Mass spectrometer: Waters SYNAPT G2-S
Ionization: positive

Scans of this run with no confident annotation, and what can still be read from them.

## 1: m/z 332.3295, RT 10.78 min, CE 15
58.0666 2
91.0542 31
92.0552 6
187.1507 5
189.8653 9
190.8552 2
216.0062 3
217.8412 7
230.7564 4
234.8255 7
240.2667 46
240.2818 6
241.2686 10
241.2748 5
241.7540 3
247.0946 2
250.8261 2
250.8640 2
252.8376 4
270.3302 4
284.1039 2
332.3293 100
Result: [M]+ of C23H42N; a weak lead is Benzyl-dimethyl-tetradecylammonium, CCCCCCCCCCCCCC[N+](C)(C)Cc1ccccc1 or something close to it. Likely class: Benzene and substituted derivatives. Estimated probability 0.62.
Ranked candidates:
  Benzyl-dimethyl-tetradecylammonium, CCCCCCCCCCCCCC[N+](C)(C)Cc1ccccc1 as [M]+ (0.62)
  N-benzylhexadecan-1-amine, CCCCCCCCCCCCCCCCNCc1ccccc1 as [M+H]+ (0.04)
  Piptamine(antibiotic), CCCCCCCCCCCCCCCN(C)Cc1ccccc1 as [M+H]+ (0.04)
  none of these (0.30)
Peak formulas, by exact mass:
  58.0666 = C3H8N+
  91.0542 = C7H7+
  240.2667 = C16H34N+ (C7H8 lost)
  332.3293 = C23H42N+ precursor

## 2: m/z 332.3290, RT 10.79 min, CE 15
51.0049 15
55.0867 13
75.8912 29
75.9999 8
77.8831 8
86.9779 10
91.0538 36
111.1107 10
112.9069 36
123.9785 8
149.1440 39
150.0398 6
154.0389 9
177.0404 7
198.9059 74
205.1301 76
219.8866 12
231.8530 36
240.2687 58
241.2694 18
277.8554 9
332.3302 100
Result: Ion formula probably C23H42N+. Much of the strong signal is not assigned to this ion.

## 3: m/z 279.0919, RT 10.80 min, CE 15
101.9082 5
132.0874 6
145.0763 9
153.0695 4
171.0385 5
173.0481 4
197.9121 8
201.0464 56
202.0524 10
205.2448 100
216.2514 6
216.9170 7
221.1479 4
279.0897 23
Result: Ion formula probably C18H16OP+. Much of the strong signal is not assigned to this ion.

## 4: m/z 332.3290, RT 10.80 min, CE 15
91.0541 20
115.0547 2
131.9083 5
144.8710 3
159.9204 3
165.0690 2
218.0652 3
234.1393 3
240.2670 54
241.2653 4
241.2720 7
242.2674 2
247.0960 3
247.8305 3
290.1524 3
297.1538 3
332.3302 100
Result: Benzyl-dimethyl-tetradecylammonium, CCCCCCCCCCCCCC[N+](C)(C)Cc1ccccc1 or a close isomer (C23H42N, [M]+). Likely class: Benzene and substituted derivatives. This scan alone may not settle the call. Estimated probability 0.92.
Ranked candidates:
  Benzyl-dimethyl-tetradecylammonium, CCCCCCCCCCCCCC[N+](C)(C)Cc1ccccc1 as [M]+ (0.39)
  N-benzylhexadecan-1-amine, CCCCCCCCCCCCCCCCNCc1ccccc1 as [M+H]+ (0.06)
  Piptamine(antibiotic), CCCCCCCCCCCCCCCN(C)Cc1ccccc1 as [M+H]+ (0.05)
  none of these (0.50)
Peak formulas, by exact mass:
  91.0541 = C7H7+
  240.2670 = C16H34N+ (C7H8 lost)
  332.3302 = C23H42N+ precursor

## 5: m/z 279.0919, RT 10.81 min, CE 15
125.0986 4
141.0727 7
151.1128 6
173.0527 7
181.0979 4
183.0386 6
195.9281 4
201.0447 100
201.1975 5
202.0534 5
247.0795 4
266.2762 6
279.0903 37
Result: [M+H]+ of C18H15OP; best candidate, uncertain: Triphenylphosphine oxide, O=P(c1ccccc1)(c1ccccc1)c1ccccc1. Likely class: Benzene and substituted derivatives. Estimated probability 0.62.
Ranked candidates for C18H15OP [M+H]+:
  Triphenylphosphine oxide, O=P(c1ccccc1)(c1ccccc1)c1ccccc1 (0.62)
  none of these (0.38)
Peak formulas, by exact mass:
  201.0447 = C12H10OP+ (C6H6 lost)
  279.0903 = C18H16OP+ precursor

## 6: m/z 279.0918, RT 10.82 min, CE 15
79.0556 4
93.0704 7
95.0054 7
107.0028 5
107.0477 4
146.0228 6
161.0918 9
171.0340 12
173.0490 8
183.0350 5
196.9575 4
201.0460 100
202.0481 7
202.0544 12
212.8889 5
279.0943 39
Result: [M+H]+ of C18H15OP; best candidate, uncertain: Triphenylphosphine oxide, O=P(c1ccccc1)(c1ccccc1)c1ccccc1. Likely class: Benzene and substituted derivatives. Estimated probability 0.69.
Ranked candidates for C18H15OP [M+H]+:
  Triphenylphosphine oxide, O=P(c1ccccc1)(c1ccccc1)c1ccccc1 (0.69)
  none of these (0.31)
Peak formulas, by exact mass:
  201.0460 = C12H10OP+ (C6H6 lost)
  279.0943 = C18H16OP+ precursor

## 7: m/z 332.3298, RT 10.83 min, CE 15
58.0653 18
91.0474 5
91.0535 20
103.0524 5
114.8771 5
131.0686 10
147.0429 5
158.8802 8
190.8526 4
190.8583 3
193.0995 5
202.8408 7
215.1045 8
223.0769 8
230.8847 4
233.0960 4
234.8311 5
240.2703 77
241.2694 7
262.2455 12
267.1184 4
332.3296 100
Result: [M]+ of C23H42N; a weak lead is Benzyl-dimethyl-tetradecylammonium, CCCCCCCCCCCCCC[N+](C)(C)Cc1ccccc1 or something close to it. Likely class: Benzene and substituted derivatives. Estimated probability 0.62.
Ranked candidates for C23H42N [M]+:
  Benzyl-dimethyl-tetradecylammonium, CCCCCCCCCCCCCC[N+](C)(C)Cc1ccccc1 (0.62)
  none of these (0.38)
Peak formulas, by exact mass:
  58.0653 = C3H8N+
  91.0535 = C7H7+
  103.0524 = C8H7+
  240.2703 = C16H34N+ (C7H8 lost)
  332.3296 = C23H42N+ precursor

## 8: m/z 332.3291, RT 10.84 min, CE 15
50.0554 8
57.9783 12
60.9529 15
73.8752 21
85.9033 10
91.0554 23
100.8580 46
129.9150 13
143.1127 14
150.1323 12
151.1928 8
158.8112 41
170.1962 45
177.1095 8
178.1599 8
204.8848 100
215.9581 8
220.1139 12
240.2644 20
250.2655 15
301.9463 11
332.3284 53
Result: Ion formula C23H42N+; adduct and structure open. This scan alone may not settle the call. Much of the strong signal is not assigned to this ion.

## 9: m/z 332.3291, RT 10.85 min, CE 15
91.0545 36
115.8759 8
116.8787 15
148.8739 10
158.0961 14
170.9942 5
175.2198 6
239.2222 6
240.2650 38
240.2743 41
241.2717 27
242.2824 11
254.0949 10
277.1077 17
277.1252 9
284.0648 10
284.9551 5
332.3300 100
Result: Ion formula probably C23H42N+.

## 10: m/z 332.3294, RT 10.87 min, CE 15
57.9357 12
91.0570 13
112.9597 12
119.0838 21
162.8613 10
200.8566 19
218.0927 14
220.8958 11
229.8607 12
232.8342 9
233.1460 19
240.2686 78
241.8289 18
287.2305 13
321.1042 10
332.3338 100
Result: Benzyl-dimethyl-tetradecylammonium, CCCCCCCCCCCCCC[N+](C)(C)Cc1ccccc1 or a close isomer (C23H42N, [M]+).

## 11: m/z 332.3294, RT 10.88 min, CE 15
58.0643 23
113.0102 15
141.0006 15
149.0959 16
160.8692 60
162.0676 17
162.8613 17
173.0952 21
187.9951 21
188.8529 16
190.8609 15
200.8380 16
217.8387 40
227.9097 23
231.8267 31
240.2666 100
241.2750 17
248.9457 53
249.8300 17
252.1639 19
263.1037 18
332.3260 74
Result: [M]+ of C23H42N; a weak lead is Benzyl-dimethyl-tetradecylammonium, CCCCCCCCCCCCCC[N+](C)(C)Cc1ccccc1 or something close to it. Much of the strong signal is not assigned to this ion.

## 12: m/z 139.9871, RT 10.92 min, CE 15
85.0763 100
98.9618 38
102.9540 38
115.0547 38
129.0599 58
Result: Likely inorganic or metal-containing ion. This scan alone may not settle the call. Estimated probability 0.78.

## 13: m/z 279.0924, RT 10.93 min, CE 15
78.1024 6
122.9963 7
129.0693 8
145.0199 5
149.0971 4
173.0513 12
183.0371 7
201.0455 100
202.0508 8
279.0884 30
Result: [M+H]+ of C18H15OP; best candidate, uncertain: Triphenylphosphine oxide, O=P(c1ccccc1)(c1ccccc1)c1ccccc1. Likely class: Benzene and substituted derivatives. Estimated probability 0.69.
Ranked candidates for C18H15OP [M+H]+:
  Triphenylphosphine oxide, O=P(c1ccccc1)(c1ccccc1)c1ccccc1 (0.69)
  none of these (0.31)
Peak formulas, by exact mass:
  201.0455 = C12H10OP+ (C6H6 lost)

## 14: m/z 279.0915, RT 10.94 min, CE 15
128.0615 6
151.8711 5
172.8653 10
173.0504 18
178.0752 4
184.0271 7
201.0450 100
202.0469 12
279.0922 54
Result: Triphenylphosphine oxide, O=P(c1ccccc1)(c1ccccc1)c1ccccc1; C18H15OP, [M+H]+. No standard was run. Likely class: Benzene and substituted derivatives. This scan alone may not settle the call. Estimated probability 0.93.
Ranked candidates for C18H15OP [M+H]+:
  Triphenylphosphine oxide, O=P(c1ccccc1)(c1ccccc1)c1ccccc1 (0.93)
  none of these (0.07)
Peak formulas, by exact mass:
  201.0450 = C12H10OP+ from *P(=O)(c1ccccc1)c1ccccc1
  279.0922 = C18H16OP+ precursor

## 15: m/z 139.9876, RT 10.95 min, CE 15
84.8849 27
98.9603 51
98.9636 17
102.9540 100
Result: Likely inorganic or metal-containing ion. This scan alone may not settle the call. Estimated probability 0.78.

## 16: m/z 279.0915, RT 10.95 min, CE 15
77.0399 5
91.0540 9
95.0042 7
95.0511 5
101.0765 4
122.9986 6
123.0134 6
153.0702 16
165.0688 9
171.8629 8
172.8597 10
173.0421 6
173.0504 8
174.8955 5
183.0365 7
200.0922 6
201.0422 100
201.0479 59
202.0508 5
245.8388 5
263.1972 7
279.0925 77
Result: Ion formula C18H16OP+; adduct and structure open. This scan alone may not settle the call.

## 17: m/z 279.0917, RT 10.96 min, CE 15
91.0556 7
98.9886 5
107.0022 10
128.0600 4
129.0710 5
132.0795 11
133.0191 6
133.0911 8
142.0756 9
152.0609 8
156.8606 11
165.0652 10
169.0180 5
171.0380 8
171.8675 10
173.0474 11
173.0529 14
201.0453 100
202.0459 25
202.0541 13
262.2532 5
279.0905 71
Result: [M+H]+ of C18H15OP; best candidate, uncertain: Triphenylphosphine oxide, O=P(c1ccccc1)(c1ccccc1)c1ccccc1. Likely class: Benzene and substituted derivatives. Estimated probability 0.62.
Ranked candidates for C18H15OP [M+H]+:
  Triphenylphosphine oxide, O=P(c1ccccc1)(c1ccccc1)c1ccccc1 (0.62)
  none of these (0.38)
Peak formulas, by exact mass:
  201.0453 = C12H10OP+ (C6H6 lost)
  279.0905 = C18H16OP+ precursor

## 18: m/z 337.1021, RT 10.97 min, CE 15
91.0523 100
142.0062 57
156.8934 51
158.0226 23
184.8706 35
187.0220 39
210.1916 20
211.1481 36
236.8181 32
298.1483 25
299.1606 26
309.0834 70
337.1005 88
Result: Tentative formulas, best first: C15H17N2O7+ 0.28.

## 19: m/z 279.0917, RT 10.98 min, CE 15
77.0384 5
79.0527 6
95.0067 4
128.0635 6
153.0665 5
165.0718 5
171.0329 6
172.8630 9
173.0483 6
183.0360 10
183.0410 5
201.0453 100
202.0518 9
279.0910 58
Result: [M+H]+ of C18H15OP; best candidate, uncertain: Triphenylphosphine oxide, O=P(c1ccccc1)(c1ccccc1)c1ccccc1. Likely class: Benzene and substituted derivatives. This scan alone may not settle the call. Estimated probability 0.68.
Ranked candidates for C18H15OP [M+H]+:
  Triphenylphosphine oxide, O=P(c1ccccc1)(c1ccccc1)c1ccccc1 (0.68)
  5-phenyl-8,9-dihydrobenzo[b]phosphindole 5-oxide, O=P1(c2ccccc2)C2=C(CCC=C2)c2ccccc21 (0.03)
  none of these (0.29)
Peak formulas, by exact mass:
  201.0453 = C12H10OP+ (C6H6 lost)
  279.0910 = C18H16OP+ precursor

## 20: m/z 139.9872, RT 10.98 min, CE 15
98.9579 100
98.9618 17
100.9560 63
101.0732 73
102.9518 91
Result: Likely inorganic or metal-containing ion. This scan alone may not settle the call. Estimated probability 0.78.

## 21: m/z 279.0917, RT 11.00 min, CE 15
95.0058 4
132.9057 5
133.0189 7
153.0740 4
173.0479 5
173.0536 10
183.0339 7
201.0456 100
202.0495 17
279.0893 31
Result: Likely Triphenylphosphine oxide, O=P(c1ccccc1)(c1ccccc1)c1ccccc1 (C18H15OP, [M+H]+). Likely class: Benzene and substituted derivatives. Estimated probability 0.70.
Ranked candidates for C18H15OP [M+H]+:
  Triphenylphosphine oxide, O=P(c1ccccc1)(c1ccccc1)c1ccccc1 (0.70)
  5-phenyl-8,9-dihydrobenzo[b]phosphindole 5-oxide, O=P1(c2ccccc2)C2=C(CCC=C2)c2ccccc21 (0.03)
  none of these (0.27)
Peak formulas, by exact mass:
  201.0456 = C12H10OP+ from *P(=O)(c1ccccc1)c1ccccc1
  279.0893 = C18H16OP+ precursor

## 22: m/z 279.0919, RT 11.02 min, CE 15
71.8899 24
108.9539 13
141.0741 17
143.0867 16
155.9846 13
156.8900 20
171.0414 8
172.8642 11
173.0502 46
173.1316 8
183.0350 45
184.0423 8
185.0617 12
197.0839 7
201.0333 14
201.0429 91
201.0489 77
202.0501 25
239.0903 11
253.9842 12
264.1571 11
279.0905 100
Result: Ion formula probably C18H16OP+. Much of the strong signal is not assigned to this ion.
